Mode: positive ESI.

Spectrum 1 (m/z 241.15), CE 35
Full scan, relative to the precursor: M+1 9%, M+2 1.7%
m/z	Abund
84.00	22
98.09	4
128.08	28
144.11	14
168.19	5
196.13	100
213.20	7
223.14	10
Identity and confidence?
Tentative composition C12H21N2O3+. This spectrum alone may not be enough to confirm it. RT 720 s.

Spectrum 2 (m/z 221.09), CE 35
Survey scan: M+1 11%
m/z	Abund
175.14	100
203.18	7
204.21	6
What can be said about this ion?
Tentative composition C11H13N2O3+. This spectrum alone may not be enough to confirm it. RT 714 s.

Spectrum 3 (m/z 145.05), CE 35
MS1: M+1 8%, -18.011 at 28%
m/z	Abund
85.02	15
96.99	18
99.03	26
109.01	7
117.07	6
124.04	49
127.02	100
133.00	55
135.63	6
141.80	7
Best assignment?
Tentative composition C6H9O4+. This spectrum alone may not be enough to confirm it. RT 718 s.

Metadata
Listed for the study as a whole: Medicago truncatula, blank sample
Mass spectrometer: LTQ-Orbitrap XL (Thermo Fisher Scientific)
Sample: cultivar: Jemalong A17; tissue: shoot; treatment: 34S-labeled; organism: Medicago truncatula
Title: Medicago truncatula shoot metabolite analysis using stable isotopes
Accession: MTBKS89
